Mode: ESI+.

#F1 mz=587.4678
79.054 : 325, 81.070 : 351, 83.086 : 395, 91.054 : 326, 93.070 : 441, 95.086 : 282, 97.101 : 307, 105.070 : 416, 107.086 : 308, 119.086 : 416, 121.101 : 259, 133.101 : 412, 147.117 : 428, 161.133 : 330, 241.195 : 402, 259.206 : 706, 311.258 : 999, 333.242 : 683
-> Best ion formula, uncertain: C37H63O5+. Observed at 788 s.

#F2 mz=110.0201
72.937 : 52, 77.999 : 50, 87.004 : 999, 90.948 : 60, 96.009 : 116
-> Reads as magnesium adduct ion (MgC2H4N3O+). Observed at 790 s.

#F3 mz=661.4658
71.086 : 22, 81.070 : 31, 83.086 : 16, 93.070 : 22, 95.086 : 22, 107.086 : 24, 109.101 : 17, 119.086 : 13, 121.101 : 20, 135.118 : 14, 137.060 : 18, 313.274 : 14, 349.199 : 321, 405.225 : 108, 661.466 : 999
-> [M+Na]+ of C37H66O8; a weak lead is CCCCCC(O)C=CC1C(O)CC(O)C1CC=CCC(=O)OC(CO)COC(=O)CCCCCCCCCCCCC(C)C or something close to it. Likely class: Fatty Acyls. Observed at 792 s.
Structure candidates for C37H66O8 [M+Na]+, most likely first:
  CCCCCC(O)C=CC1C(O)CC(O)C1CC=CCC(=O)OCC(O)COC(=O)CCCCCCCCCCCCC(C)C 16%
  CCCCCCCCCCCCCCCC(=O)OCC(O)COC(=O)CC=CCC1C(O)CC(O)C1C=CC(O)CCCCC 9%
  CCCCCC(O)C=CC1C(O)CC(O)C1CC=CCC(=O)OC(CO)COC(=O)CCCCCCCCCCCCC(C)C 3%
  CCCCCCCCCCCCCCCC(=O)OCC(CO)OC(=O)CC=CCC1C(O)CC(O)C1C=CC(O)CCCCC 3%
  none of these 69%

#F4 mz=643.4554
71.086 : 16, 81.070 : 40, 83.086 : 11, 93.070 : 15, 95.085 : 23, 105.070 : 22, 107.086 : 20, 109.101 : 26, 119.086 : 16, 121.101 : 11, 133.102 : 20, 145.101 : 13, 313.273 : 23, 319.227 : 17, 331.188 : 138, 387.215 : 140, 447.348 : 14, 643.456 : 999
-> Assigned ions: 387.215 C21H32NaO5+, 331.188 C18H28NaO4+, 313.273 C19H37O3+, 109.101 C8H13+, 95.085 C7H11+, 81.070 C6H9+. Likely formula C37H64O7 ([M+Na]+, ion C37H64NaO7+). Observed at 793 s.

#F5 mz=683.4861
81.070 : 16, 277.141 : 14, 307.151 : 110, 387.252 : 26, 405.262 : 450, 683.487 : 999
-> Formula candidates: C40H68NaO7+ (score 0.47, explains 100%). Observed at 796 s.

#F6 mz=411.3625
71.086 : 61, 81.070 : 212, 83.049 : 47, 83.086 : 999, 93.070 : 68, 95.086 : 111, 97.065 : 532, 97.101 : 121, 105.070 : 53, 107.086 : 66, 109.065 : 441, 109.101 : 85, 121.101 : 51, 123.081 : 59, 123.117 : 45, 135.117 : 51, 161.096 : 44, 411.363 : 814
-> Main product ions: 109.065 C7H9O+, 97.101 C7H13+, 97.065 C6H9O+, 95.086 C7H11+, 83.086 C6H11+, 81.070 C6H9+. Tentatively Stigmasta-4,22-dien-3-one, CCC(C=CC(C)C1CCC2C3CCC4=CC(=O)CCC4(C)C3CCC12C)C(C)C (C29H46O, [M+H]+). Observed at 798 s.
Structure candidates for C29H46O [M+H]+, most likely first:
  Stigmasta-4,22-dien-3-one, CCC(C=CC(C)C1CCC2C3CCC4=CC(=O)CCC4(C)C3CCC12C)C(C)C 53%
  none of these 47%

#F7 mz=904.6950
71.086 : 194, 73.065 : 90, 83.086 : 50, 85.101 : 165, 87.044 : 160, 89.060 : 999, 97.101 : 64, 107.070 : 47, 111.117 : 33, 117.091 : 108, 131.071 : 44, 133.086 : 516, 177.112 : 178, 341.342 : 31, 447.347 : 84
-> Likely formula C46H94O15 ([M+NH4]+, ion C46H98NO15+). Observed at 803 s.
Structure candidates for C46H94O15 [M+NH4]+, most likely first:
  CCCCCCCCCCCCCCCCCCOCCOCCOCCOCCOCCOCCOCCOCCOCCOCCOCCOCCOCCOCCO 48%
  none of these 52%

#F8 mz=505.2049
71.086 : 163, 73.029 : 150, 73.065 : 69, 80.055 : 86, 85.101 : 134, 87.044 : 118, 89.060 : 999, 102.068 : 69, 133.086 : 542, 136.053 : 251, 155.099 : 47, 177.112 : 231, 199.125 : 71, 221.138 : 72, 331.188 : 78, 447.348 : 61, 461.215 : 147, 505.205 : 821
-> Precursor loses CO2 to 461.215. Likely formula C24H34O10 ([M+Na]+, ion C24H34NaO10+). Observed at 806 s.

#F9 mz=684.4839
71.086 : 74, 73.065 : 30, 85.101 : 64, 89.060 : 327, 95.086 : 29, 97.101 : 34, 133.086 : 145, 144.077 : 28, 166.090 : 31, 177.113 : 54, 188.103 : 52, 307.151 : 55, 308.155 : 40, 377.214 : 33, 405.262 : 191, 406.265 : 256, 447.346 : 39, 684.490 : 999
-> Fragments with one fitting formula: 97.101 C7H13+, 95.086 C7H11+, 89.060 C4H9O2+, 85.101 C6H13+, 73.065 C4H9O+, 71.086 C5H11+. Often a marker: 89.060 (polyethylene glycol unit); isomers are possible. Observed at 820 s.

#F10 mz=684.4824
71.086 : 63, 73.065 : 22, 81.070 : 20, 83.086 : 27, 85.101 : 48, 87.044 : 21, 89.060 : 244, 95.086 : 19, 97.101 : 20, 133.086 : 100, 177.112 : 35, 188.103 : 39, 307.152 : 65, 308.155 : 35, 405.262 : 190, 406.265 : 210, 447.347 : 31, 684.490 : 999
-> Fragments with one fitting formula: 97.101 C7H13+, 89.060 C4H9O2+, 87.044 C4H7O2+, 85.101 C6H13+, 83.086 C6H11+, 81.070 C6H9+, 73.065 C4H9O+, 71.086 C5H11+. Often a marker: 89.060 (polyethylene glycol unit); isomers are possible. Observed at 821 s.

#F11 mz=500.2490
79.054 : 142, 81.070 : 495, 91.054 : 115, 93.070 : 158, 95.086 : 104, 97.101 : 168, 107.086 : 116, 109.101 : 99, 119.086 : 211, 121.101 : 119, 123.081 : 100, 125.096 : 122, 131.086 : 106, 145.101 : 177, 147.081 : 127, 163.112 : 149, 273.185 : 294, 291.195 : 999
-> Best ion formula, uncertain: C24H38NO10+. Observed at 823 s.

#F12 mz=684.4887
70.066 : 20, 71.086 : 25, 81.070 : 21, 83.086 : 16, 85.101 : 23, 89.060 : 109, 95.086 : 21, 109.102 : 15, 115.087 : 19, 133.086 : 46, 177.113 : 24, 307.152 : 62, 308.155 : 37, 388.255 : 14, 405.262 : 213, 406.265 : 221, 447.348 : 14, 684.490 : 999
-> Fragments with one fitting formula: 115.087 C5H11N2O+, 95.086 C7H11+, 89.060 C4H9O2+, 85.101 C6H13+, 83.086 C6H11+, 81.070 C6H9+, 71.086 C5H11+, 70.066 C4H8N+. Often a marker: 89.060 (polyethylene glycol unit); isomers are possible. Observed at 823 s.

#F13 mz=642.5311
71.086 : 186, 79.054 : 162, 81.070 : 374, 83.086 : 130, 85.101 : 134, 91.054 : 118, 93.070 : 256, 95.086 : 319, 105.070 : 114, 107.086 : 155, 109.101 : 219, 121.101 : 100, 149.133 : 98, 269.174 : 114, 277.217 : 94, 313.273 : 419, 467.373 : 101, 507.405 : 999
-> Best ion formula, uncertain: C37H72NO7+. This ion alone may not settle the call. Observed at 828 s.

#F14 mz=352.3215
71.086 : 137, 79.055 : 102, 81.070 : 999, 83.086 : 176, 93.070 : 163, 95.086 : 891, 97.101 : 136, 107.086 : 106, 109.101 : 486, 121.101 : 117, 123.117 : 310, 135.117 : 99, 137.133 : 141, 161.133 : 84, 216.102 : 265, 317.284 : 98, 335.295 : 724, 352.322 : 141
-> Precursor loses NH3 to 335.295. Assigned ions: 335.295 C22H39O2+, 95.086 C7H11+, 81.070 C6H9+. A weak lead: FA 22:3, C22H38O2, [M+NH4]+. Observed at 830 s.

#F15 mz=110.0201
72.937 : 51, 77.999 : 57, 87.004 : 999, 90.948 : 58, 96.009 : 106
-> Reads as magnesium adduct ion (MgC2H4N3O+). Observed at 833 s.

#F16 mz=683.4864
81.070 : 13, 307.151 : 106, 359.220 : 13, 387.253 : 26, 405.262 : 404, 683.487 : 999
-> Formula candidates: C40H68NaO7+ (score 0.44, explains 100%). Observed at 834 s.

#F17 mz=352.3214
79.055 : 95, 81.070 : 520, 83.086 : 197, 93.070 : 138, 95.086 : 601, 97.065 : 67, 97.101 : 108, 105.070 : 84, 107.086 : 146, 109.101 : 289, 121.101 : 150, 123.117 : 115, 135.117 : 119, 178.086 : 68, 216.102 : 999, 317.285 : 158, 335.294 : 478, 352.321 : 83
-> Precursor loses NH3 to 335.294, H2O + NH3 to 317.285. Fragments: 95.086 C7H11+, 81.070 C6H9+. Best ion formula, uncertain: C22H42NO2+. Observed at 838 s.

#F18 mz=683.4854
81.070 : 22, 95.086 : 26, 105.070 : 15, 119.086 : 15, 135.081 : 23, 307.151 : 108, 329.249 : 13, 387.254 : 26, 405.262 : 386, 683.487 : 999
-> Fragments with one fitting formula: 95.086 C7H11+, 81.070 C6H9+. Formula candidates: C40H68NaO7+ (score 0.22, explains 94%); C37H67N2O9+ (score 0.11, explains 94%). Observed at 839 s.

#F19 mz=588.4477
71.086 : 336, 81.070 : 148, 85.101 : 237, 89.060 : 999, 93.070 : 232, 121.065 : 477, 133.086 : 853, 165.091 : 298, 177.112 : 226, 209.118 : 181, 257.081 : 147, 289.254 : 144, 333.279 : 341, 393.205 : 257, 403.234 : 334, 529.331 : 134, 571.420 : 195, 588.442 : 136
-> [M+NH4]+ of C32H58O8; a weak lead is CCCCCCCCCCCCc1ccc(OCCOCCOCCOCCOCCOCCOCCO)cc1 or something close to it. Observed at 840 s.
Structure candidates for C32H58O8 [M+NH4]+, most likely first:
  CCCCCCCCCCCCc1ccc(OCCOCCOCCOCCOCCOCCOCCO)cc1 9%
  CCCCCCCCCCC(C)c1ccc(OCCOCCOCCOCCOCCOCCOCCO)cc1 (in silico) 3%
  none of these 88%

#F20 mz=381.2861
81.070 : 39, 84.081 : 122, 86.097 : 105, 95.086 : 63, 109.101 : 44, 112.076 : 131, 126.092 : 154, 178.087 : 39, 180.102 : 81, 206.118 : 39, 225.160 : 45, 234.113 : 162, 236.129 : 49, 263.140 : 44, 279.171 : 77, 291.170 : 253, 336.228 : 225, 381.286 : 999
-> Precursor loses C2H7N to 336.228. Best ion formula, uncertain: C20H37N4O3+. This scan alone may not settle the call. Observed at 841 s.
Structure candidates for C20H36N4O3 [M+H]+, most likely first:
  CCCCN1C(=O)C(CC(=O)NCCCN(C)C)CC(C(=O)N(C)C)=C1C 25%
  none of these 75%

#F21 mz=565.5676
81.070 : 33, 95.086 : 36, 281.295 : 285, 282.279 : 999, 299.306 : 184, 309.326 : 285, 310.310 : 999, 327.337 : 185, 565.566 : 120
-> Peaks explained: 310.310 C20H40NO+, 282.279 C18H36NO+, 281.295 C18H37N2+. [M+H]+ of C36H72N2O2; probably N-[2-(hexadecanoylamino)ethyl]octadecanamide, CCCCCCCCCCCCCCCCCC(=O)NCCNC(=O)CCCCCCCCCCCCCCC or a near isomer. Likely class: Fatty Acyls. Observed at 841 s.
Structure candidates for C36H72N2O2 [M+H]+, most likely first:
  N-[2-(hexadecanoylamino)ethyl]octadecanamide, CCCCCCCCCCCCCCCCCC(=O)NCCNC(=O)CCCCCCCCCCCCCCC 73%
  none of these 27%

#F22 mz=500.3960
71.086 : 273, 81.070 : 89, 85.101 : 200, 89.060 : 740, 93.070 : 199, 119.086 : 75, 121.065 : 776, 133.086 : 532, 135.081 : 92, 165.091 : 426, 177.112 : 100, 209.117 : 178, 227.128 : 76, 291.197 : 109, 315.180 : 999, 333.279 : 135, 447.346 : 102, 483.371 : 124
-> Precursor loses NH3 to 483.371. [M+NH4]+ of C28H50O6; a weak lead is CCCCCCCCCCCCc1ccc(OCCOCCOCCOCCOCCO)cc1 or something close to it. Observed at 842 s.
Structure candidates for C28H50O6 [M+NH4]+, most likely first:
  CCCCCCCCCCCCc1ccc(OCCOCCOCCOCCOCCO)cc1 32%
  none of these 68%

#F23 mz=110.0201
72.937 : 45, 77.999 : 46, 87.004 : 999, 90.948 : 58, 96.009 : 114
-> Reads as magnesium adduct ion (MgC2H4N3O+). Observed at 842 s.

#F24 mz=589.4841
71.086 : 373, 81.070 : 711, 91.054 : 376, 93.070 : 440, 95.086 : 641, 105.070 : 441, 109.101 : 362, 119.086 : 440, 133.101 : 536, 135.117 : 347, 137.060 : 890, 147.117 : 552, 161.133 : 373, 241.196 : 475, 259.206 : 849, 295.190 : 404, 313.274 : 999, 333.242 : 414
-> Assigned ions: 313.274 C19H37O3+, 259.206 C18H27O+, 137.060 C8H9O2+. Likely formula C37H64O5 ([M+H]+, ion C37H65O5+). Likely class: Glycerolipids. Observed at 843 s.

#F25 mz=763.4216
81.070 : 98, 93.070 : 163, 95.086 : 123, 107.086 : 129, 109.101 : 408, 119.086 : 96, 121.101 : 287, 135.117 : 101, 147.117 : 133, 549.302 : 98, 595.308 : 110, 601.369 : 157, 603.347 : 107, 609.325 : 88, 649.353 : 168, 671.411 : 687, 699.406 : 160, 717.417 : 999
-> Precursor loses CH2O2 to 717.417, CH2O2 + H2O to 699.406, C6H10O5 to 601.369. Fragments with one fitting formula: 147.117 C11H15+, 135.117 C10H15+, 121.101 C9H13+, 109.101 C8H13+, 107.086 C8H11+, 95.086 C7H11+, 93.070 C7H9+, 81.070 C6H9+. Observed at 844 s.

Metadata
Species: Solanum lycopersicum
Acquired on: Q Exactive
Sample: extract: moist swab (50% ethanol); material: Surface; method: Scherzo column, positive ESI, Q Exactive
Data set: Tomato Endophyte Positive Mode
Keywords: Tomato, Endophyte
